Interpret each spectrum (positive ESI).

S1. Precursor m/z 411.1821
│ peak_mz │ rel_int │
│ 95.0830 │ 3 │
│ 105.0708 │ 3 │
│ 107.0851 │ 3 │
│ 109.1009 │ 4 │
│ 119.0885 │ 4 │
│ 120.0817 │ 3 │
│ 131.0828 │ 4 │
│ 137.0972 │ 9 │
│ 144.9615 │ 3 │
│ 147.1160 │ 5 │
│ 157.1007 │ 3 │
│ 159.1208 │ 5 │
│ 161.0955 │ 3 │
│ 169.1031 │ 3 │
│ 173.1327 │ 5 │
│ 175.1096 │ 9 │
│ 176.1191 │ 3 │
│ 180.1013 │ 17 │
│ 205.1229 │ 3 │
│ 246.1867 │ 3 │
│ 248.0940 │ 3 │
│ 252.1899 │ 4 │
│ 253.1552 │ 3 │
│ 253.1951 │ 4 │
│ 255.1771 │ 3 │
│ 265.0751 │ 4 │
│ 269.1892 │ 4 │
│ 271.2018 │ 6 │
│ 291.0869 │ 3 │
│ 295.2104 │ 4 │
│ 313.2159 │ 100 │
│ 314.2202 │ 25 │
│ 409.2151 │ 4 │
Best ion formula, uncertain: C21H31O6S+. Likely class: Steroids and steroid derivatives. Retention 4.4 min.
Peaks:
147.1160 C11H15+
173.1327 C13H17+
253.1951 C19H25+ (C2H6O6S lost)
269.1892 C19H25O+ (C2H6O5S lost)
313.2159 C21H29O2+ (H2O4S lost)

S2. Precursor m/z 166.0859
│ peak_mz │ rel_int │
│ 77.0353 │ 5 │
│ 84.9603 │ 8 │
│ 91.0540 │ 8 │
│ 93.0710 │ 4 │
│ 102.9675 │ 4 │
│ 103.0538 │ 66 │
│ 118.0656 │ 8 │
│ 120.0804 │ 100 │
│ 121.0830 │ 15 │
[M+H]+ of C9H11NO2; probably Phenylalanine, NC(Cc1ccccc1)C(=O)O or a near isomer. Likely class: Carboxylic acids and derivatives. Retention 4.5 min.
Possible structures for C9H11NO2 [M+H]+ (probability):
0.46 Phenylalanine, NC(Cc1ccccc1)C(=O)O
0.54 something else
Peaks:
91.0540 C7H7+ (C2H5NO2 lost)
103.0538 C8H7+ (CH5NO2 lost)
118.0656 C8H8N+ (CH4O2 lost)
120.0804 C8H10N+ (CH2O2 lost)

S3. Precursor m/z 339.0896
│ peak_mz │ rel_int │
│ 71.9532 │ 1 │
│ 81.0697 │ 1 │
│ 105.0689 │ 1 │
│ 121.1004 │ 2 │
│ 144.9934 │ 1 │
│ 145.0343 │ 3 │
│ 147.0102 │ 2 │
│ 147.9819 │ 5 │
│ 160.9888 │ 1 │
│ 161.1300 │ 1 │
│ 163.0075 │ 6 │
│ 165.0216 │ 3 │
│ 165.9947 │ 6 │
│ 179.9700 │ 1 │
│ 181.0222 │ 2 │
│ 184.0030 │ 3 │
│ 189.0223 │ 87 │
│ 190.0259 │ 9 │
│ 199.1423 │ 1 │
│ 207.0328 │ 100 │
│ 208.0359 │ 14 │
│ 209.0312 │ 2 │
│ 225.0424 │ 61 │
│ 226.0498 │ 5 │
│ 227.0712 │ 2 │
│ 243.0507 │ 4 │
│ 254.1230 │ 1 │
Likely siloxane background ion. Retention 4.5 min.

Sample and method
Organism: Acinonyx jubatus
Acquired on: maXis
Health: healthy
Treatment: diet change to new meat diet
Time: DAY 2
Material: feces
Method: C18 positive ESI maXis
Study: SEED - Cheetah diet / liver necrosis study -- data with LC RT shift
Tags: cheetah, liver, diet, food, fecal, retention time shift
